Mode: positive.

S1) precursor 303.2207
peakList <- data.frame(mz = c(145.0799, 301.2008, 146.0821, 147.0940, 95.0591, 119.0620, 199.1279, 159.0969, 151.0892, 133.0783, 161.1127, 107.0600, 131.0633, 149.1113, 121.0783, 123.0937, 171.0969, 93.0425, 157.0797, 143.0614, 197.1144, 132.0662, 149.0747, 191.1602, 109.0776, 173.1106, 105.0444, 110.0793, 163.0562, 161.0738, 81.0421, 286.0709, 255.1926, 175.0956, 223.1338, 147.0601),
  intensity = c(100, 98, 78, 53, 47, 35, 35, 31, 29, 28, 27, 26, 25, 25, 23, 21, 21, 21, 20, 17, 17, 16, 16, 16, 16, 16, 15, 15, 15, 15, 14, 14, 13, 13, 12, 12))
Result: Formula: undetermined. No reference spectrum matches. Retention 4.4 min.

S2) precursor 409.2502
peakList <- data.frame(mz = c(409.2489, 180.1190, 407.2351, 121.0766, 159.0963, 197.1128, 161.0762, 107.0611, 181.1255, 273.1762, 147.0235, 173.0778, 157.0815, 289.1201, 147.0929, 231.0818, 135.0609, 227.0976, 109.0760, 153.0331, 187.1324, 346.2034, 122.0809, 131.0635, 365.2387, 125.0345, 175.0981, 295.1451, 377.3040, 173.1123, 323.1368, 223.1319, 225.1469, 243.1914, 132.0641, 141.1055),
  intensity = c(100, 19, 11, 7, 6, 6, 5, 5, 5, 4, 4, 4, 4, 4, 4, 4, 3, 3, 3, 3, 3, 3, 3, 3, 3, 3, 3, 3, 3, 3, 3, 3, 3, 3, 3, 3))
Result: Best ion formula, uncertain: C25H33N2O3+. A better scan would help confirm this. Retention 4.4 min.

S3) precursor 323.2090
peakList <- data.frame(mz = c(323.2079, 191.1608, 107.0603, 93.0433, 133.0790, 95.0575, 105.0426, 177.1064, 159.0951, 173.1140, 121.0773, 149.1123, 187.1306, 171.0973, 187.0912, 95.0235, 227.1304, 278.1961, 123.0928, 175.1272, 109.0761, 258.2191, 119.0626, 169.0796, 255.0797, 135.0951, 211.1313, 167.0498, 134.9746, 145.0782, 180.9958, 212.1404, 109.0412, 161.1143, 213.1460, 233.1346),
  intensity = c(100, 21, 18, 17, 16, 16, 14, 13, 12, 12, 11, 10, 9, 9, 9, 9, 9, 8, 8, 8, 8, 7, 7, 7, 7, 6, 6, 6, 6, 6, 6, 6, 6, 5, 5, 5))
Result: Fragments with one fitting formula: 109.0761 C6H9N2+, 107.0603 C6H7N2+, 95.0235 C4H3N2O+. Formula: undetermined. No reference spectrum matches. Retention 4.6 min.

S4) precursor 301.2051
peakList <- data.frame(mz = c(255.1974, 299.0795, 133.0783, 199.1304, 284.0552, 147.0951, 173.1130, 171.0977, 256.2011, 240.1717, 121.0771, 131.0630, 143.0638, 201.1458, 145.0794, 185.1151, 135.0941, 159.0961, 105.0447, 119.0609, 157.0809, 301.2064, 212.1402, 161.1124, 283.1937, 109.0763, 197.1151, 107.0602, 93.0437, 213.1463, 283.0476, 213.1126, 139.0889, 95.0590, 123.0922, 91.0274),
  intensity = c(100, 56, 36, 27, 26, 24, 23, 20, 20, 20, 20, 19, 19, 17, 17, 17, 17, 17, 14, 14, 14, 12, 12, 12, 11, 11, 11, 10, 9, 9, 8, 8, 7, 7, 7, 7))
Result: Mass differences fit H2O to 283.1937. Fragments with one fitting formula: 123.0922 C7H11N2+, 109.0763 C6H9N2+. Formula: undetermined. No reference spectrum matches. Retention 4.6 min.

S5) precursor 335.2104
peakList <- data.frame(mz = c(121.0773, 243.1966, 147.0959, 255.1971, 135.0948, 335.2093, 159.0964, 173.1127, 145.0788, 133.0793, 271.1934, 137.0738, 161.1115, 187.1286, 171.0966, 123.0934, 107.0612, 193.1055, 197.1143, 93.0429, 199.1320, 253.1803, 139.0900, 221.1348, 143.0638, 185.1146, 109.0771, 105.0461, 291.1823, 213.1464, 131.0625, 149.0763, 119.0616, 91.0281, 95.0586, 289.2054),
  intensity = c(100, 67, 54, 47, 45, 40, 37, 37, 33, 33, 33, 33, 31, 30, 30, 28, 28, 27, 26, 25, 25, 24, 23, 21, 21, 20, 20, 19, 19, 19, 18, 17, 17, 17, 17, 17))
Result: Mass differences fit CH2O2 to 289.2054, CH2O2 + H2O to 271.1934. Formula: undetermined. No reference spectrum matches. Retention 4.7 min.

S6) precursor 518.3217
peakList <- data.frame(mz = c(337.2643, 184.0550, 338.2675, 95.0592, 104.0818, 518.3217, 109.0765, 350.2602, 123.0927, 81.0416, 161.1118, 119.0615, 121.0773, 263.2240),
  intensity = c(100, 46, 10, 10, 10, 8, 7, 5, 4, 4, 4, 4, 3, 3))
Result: Fragments with one fitting formula: 109.0765 C6H9N2+, 104.0818 C3H10N3O+. Formula: undetermined. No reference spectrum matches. Retention 4.7 min.

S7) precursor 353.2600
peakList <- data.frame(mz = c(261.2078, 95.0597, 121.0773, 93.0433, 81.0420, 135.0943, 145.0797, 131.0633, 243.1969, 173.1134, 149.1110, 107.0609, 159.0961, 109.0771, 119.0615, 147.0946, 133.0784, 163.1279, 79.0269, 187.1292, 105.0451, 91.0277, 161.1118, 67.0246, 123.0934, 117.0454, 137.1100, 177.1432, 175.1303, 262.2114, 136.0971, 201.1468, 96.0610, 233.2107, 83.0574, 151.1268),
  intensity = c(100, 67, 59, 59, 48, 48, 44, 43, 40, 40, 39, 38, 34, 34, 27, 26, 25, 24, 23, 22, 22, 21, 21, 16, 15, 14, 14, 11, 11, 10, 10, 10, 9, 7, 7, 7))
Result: Fragments with one fitting formula: 105.0451 C6H5N2+, 95.0597 C5H7N2+. Formula: undetermined. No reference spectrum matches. Retention 4.7 min.

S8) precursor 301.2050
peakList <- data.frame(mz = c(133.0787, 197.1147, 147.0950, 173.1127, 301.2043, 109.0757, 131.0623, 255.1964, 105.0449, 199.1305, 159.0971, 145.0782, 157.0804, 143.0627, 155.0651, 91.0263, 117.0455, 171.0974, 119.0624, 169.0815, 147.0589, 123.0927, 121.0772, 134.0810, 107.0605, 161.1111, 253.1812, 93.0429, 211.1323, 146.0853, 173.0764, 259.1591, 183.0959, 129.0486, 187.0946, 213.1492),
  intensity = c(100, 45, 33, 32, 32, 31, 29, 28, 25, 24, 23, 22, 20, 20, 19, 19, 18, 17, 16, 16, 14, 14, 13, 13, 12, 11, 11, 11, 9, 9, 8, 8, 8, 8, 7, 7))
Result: Fragments with one fitting formula: 109.0757 C6H9N2+. Formula: undetermined. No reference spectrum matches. Retention 4.8 min.

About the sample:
Organism listed for the study: Several mushrooms species
Instrument: impact HD
Setting: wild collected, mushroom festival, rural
Extract: methanol
Material: mushroom fruiting body tissue
Title: Mount Pisgah Mushrooms 2019 Samples
